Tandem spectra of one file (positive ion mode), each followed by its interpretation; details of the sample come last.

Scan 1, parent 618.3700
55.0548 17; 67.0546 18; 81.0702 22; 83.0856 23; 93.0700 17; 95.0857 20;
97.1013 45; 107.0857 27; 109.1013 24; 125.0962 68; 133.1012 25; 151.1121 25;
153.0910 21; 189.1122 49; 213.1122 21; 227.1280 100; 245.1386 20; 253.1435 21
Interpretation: Tentative formulas, best first: C27H56NO14+ (score 0.78, explains 96%). If right, neutral C27H52O14, [M+NH4]+. Under C27H56NO14+: assigned ions: 253.1435 C14H21O4+, 245.1386 C12H21O5+, 227.1280 C12H19O4+, 213.1122 C11H17O4+, 189.1122 C9H17O4+, 153.0910 C9H13O2+, 151.1121 C10H15O+, 109.1013 C8H13+, 107.0857 C8H11+, 97.1013 C7H13+, 95.0857 C7H11+, 93.0700 C7H9+, 83.0856 C6H11+, 81.0702 C6H9+, 67.0546 C5H7+, 55.0548 C4H7+. Retention 5.0 min.

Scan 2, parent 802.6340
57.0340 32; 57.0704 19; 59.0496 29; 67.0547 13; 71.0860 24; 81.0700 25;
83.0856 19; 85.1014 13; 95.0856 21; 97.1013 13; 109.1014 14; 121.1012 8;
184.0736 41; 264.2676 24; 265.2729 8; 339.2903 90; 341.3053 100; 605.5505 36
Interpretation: Low-mass fragments fit 109.1014 C8H13+, 97.1013 C7H13+, 95.0856 C7H11+, 85.1014 C6H13+, 83.0856 C6H11+, 81.0700 C6H9+, 71.0860 C5H11+, 67.0547 C5H7+, 59.0496 C3H7O+, 57.0704 C4H9+, 57.0340 C3H5O+. Retention 7.5 min.

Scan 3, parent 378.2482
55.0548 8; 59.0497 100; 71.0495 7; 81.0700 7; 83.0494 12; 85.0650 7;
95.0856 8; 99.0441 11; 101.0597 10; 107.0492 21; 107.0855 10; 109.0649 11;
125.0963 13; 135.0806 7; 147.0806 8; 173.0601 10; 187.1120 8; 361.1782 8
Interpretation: Best ion formula, uncertain: C18H36NO7+. Retention 3.2 min.
Peaks: m/z 187.1120 C13H15O+ | m/z 173.0601 C11H9O2+ | m/z 147.0806 C10H11O+ | m/z 109.0649 C7H9O+ | m/z 107.0855 C8H11+ | m/z 107.0492 C7H7O+ | m/z 101.0597 C5H9O2+ | m/z 99.0441 C5H7O2+ | m/z 95.0856 C7H11+ | m/z 85.0650 C5H9O+ | m/z 83.0494 C5H7O+ | m/z 81.0700 C6H9+ | m/z 71.0495 C4H7O+ | m/z 59.0497 C3H7O+ | m/z 55.0548 C4H7+

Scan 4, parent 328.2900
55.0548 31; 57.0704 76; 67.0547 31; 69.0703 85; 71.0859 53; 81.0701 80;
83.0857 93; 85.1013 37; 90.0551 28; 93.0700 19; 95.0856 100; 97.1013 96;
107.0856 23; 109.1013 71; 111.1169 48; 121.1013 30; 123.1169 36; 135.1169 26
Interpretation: Low-mass fragments fit 123.1169 C9H15+, 111.1169 C8H15+, 109.1013 C8H13+, 107.0856 C8H11+, 97.1013 C7H13+, 95.0856 C7H11+, 93.0700 C7H9+, 90.0551 C3H8NO2+, 85.1013 C6H13+, 83.0857 C6H11+, 81.0701 C6H9+, 71.0859 C5H11+, 69.0703 C5H9+, 67.0547 C5H7+, 57.0704 C4H9+, 55.0548 C4H7+. Retention 5.6 min.

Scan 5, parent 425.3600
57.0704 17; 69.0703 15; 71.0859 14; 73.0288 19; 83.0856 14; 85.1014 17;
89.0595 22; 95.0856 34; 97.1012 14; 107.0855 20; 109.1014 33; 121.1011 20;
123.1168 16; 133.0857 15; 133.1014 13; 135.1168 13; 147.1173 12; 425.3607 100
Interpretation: C24H50NaO4+; most likely C24H50O4 as [M+Na]+. No structure assigned. Retention 6.3 min.
Peaks: m/z 425.3607 precursor | m/z 147.1173 C11H15+ | m/z 135.1168 C10H15+ | m/z 123.1168 C9H15+ | m/z 109.1014 C8H13+ | m/z 107.0855 C8H11+ | m/z 97.1012 C7H13+ | m/z 95.0856 C7H11+ | m/z 85.1014 C6H13+ | m/z 83.0856 C6H11+ | m/z 73.0288 C3H5O2+ | m/z 71.0859 C5H11+ | m/z 69.0703 C5H9+ | m/z 57.0704 C4H9+

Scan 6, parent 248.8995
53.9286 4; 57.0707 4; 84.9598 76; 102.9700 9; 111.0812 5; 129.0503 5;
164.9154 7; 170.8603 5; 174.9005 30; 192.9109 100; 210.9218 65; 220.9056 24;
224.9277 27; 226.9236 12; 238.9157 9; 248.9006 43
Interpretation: Reads as inorganic or metal-containing ion. Retention 8.4 min.

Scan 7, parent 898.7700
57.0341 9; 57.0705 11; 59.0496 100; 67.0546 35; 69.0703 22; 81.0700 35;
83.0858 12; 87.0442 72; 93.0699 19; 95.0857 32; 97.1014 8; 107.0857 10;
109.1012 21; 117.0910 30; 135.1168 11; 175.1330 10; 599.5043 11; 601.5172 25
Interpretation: Low-mass fragments fit 135.1168 C10H15+, 109.1012 C8H13+, 107.0857 C8H11+, 97.1014 C7H13+, 95.0857 C7H11+, 93.0699 C7H9+, 87.0442 C4H7O2+, 83.0858 C6H11+, 81.0700 C6H9+, 69.0703 C5H9+, 67.0546 C5H7+, 59.0496 C3H7O+, 57.0705 C4H9+, 57.0341 C3H5O+. Retention 7.6 min.

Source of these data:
Sample origin: Homo sapiens
Mass spectrometer: Q Exactive
Preparation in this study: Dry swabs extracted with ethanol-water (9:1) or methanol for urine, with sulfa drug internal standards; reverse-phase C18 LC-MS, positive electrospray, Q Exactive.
Sample metadata: material: arm skin; clinical group: healthy; extract: ethanol-water (9:1); method: C18 positive ESI, Q Exactive
Dataset: Amerindians UrbanizationGradient
Accession: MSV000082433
